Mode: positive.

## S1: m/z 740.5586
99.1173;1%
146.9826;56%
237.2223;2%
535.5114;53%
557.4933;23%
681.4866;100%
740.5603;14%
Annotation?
Tentatively the lipid PC O-32:1 (C40H80NO7P, [M+Na]+). Observed at 19.9 min.
Peak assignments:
146.9826 C2H5NaO4P+
535.5114 C35H67O3+
681.4866 C37H71NaO7P+ (loss of C3H9N)
740.5603 C40H80NNaO7P+ (precursor)

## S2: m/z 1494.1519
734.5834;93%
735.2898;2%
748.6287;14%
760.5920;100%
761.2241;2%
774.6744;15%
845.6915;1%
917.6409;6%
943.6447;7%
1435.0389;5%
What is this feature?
Best ion formula, uncertain: C80H164N2NaO16P2+. Another ion of the same compound would help confirm this. Much of the strong signal is not assigned to this ion. Observed at 20.4 min.

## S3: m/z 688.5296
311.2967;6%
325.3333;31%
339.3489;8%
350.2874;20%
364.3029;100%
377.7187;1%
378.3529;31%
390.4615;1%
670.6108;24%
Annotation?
The ion is C38H75NO7P+. This scan alone may not settle the call. Observed at 21.1 min.

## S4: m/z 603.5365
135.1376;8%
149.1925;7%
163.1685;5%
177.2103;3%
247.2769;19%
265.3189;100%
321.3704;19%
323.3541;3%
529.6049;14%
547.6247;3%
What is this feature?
The ion is C39H71O4+. This scan alone may not settle the call. Much of the strong signal is not assigned to this ion. Observed at 21.1 min.

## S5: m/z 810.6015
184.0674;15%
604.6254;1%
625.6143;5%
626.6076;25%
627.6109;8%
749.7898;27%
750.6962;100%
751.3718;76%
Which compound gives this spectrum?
The ion is C46H85NO8P+. This scan alone may not settle the call. Much of the strong signal is not assigned to this ion. Observed at 20.8 min.

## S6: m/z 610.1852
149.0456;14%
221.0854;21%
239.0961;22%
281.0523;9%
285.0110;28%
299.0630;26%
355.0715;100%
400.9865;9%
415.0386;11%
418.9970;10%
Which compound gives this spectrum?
Likely siloxane background ion. Observed at 20.7 min.

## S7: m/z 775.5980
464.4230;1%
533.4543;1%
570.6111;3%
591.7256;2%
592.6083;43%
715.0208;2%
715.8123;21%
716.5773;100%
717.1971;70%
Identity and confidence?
Best ion formula, uncertain: C42H84N2O8P+. This scan alone may not settle the call. Observed at 19.5 min.

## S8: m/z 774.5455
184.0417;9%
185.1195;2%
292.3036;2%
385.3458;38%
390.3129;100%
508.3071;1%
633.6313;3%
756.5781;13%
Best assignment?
Best ion formula, uncertain: C45H77NO7P+. This scan alone may not settle the call. Observed at 20.0 min.

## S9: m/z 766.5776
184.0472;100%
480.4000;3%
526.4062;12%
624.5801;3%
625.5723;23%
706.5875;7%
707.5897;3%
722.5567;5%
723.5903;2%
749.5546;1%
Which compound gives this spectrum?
Best ion formula, uncertain: C44H81NO7P+. This scan alone may not settle the call. Much of the strong signal is not assigned to this ion. Observed at 19.8 min.

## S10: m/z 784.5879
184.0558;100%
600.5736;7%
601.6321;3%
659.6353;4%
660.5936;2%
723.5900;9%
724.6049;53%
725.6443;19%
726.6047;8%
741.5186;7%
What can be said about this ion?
Best ion formula, uncertain: C44H83NO8P+. This scan alone may not settle the call. Much of the strong signal is not assigned to this ion. Observed at 20.3 min.

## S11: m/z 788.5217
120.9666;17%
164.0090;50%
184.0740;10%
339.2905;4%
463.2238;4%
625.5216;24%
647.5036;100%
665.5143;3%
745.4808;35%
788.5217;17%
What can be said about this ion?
Best ion formula, uncertain: C43H76NNaO8P+. Observed at 19.5 min.
Peak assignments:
164.0090 C2H8NNaO4P+
339.2905 C21H39O3+
625.5216 C41H69O4+ (loss of C2H7NNaO4P)
745.4808 C41H71NaO8P+ (loss of C2H5N)
788.5217 C43H76NNaO8P+ (precursor)

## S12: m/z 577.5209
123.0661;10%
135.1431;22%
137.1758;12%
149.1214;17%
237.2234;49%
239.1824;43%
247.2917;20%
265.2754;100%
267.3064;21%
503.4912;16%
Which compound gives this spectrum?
Best ion formula, uncertain: C37H69O4+. Much of the strong signal is not assigned to this ion. Observed at 21.1 min.

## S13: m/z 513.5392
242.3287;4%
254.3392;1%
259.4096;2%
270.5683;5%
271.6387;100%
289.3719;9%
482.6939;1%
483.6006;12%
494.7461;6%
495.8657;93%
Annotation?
Likely inorganic or metal-containing ion. This scan alone may not settle the call. Observed at 19.8 min.

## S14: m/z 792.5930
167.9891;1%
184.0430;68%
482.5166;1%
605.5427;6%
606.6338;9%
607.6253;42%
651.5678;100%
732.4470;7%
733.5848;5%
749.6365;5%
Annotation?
Best ion formula, uncertain: C46H83NO7P+. Observed at 19.7 min.

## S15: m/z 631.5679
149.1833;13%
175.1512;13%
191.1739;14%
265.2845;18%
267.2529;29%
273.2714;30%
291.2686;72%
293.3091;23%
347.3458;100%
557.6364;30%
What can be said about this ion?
Best ion formula, uncertain: C41H75O4+. Much of the strong signal is not assigned to this ion. Observed at 19.2 min.

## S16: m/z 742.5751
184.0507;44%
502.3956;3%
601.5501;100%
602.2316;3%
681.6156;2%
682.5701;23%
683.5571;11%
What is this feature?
Best ion formula, uncertain: C42H81NO7P+. This scan alone may not settle the call. Observed at 20.1 min.

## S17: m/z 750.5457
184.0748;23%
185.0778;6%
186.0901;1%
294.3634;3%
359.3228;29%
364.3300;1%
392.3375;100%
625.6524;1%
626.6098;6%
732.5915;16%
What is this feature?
Best ion formula, uncertain: C43H77NO7P+. This scan alone may not settle the call. Observed at 20.9 min.

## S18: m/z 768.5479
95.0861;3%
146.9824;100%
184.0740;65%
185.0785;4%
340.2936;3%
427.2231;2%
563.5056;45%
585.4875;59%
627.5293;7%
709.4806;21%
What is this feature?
Best ion formula, uncertain: C43H77NO8P+. What was isolated is the M+2 isotope of that ion. Observed at 19.5 min.

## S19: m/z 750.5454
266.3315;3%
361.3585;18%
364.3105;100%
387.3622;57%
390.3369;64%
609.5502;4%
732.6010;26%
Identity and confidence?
Best ion formula, uncertain: C43H77NO7P+. This scan alone may not settle the call. Observed at 20.5 min.
Peak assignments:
390.3369 C25H44NO2+

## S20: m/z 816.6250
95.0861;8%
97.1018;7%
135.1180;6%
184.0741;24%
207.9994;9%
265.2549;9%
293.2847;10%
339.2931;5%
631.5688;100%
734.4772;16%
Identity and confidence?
Small ions: 97.1018 C7H13+, 95.0861 C7H11+. Observed at 19.1 min.

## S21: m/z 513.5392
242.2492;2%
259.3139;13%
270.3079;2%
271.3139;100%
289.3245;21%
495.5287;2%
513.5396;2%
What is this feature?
Likely inorganic or metal-containing ion. This scan alone may not settle the call. Observed at 19.8 min.

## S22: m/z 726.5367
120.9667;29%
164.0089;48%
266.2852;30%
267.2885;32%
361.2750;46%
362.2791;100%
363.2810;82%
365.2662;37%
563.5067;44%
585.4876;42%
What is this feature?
The ion is C41H75NO7P+. What was isolated is the M+2 isotope of that ion. Observed at 20.3 min.

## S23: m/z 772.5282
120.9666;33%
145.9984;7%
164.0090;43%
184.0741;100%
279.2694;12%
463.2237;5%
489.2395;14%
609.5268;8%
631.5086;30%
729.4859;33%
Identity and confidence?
Best ion formula, uncertain: C43H76NNaO7P+. Observed at 20.4 min.
Peak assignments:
145.9984 C2H6NNaO3P+
164.0090 C2H8NNaO4P+
279.2694 C19H35O+
463.2237 C23H37NaO6P+
489.2395 C25H39NaO6P+
609.5268 C41H69O3+ (loss of C2H7NNaO4P)
729.4859 C41H71NaO7P+ (loss of C2H5N)

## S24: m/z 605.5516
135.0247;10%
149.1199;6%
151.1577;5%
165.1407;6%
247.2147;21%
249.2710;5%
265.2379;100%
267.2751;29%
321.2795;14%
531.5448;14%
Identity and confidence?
The ion is C39H73O4+. This scan alone may not settle the call. Much of the strong signal is not assigned to this ion. Observed at 19.0 min.

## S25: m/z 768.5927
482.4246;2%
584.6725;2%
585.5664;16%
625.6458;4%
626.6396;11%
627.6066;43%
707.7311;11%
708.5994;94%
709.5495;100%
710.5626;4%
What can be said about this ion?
Best ion formula, uncertain: C44H83NO7P+. Observed at 20.1 min.

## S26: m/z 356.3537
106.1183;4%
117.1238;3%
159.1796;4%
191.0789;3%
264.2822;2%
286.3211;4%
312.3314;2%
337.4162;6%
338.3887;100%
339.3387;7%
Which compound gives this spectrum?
Best ion formula, uncertain: C22H46NO2+. Much of the strong signal is not assigned to this ion. Observed at 19.4 min.

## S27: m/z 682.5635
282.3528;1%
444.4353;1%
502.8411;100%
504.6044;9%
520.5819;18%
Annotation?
The ion is C40H76NO7+. This scan alone may not settle the call. Much of the strong signal is not assigned to this ion. Observed at 19.2 min.

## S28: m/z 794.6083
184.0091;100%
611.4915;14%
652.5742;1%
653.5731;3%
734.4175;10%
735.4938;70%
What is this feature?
Best ion formula, uncertain: C46H85NO7P+. Observed at 20.2 min.

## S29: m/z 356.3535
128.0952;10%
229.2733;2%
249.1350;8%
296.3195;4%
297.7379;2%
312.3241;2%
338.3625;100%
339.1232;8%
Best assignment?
The ion is C22H46NO2+. Much of the strong signal is not assigned to this ion. Observed at 20.3 min.

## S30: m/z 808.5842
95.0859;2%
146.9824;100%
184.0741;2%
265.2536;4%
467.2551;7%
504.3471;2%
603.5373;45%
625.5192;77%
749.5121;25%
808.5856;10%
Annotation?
The ion is C44H84NNaO8P+. Observed at 20.7 min.
Peak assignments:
146.9824 C2H5NaO4P+
265.2536 C18H33O+
467.2551 C23H41NaO6P+
603.5373 C39H71O4+
749.5121 C41H75NaO8P+ (loss of C3H9N)
808.5856 C44H84NNaO8P+ (precursor)

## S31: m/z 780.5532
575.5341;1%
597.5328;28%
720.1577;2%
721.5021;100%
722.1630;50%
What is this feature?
Best ion formula, uncertain: C42H80NNaO8P+. This scan alone may not settle the call. Observed at 19.1 min.

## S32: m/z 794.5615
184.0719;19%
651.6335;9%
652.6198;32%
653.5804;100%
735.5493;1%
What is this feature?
Best ion formula, uncertain: C45H79NO8P+. What was isolated is the M+2 isotope of that ion. Observed at 20.8 min.

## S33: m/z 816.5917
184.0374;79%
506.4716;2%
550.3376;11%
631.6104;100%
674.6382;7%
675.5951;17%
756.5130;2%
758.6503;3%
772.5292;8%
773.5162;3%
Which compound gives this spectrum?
Best ion formula, uncertain: C48H83NO7P+. This scan alone may not settle the call. Observed at 19.5 min.

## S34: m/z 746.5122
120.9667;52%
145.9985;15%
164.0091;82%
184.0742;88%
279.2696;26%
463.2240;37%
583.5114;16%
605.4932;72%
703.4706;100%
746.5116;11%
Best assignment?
Best ion formula, uncertain: C41H74NNaO7P+. This scan alone may not settle the call. Observed at 20.3 min.
Peak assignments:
145.9985 C2H6NNaO3P+
164.0091 C2H8NNaO4P+
279.2696 C19H35O+
463.2240 C23H37NaO6P+
583.5114 C39H67O3+ (loss of C2H7NNaO4P)
703.4706 C39H69NaO7P+ (loss of C2H5N)
746.5116 C41H74NNaO7P+ (precursor)

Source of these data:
Sample origin: Homo sapiens
MS platform: LTQ Orbitrap Velos
Sample: treatment: viral protein NSP12 plasmid; material: cells; time: 48 h; strain: HEK293T
Study: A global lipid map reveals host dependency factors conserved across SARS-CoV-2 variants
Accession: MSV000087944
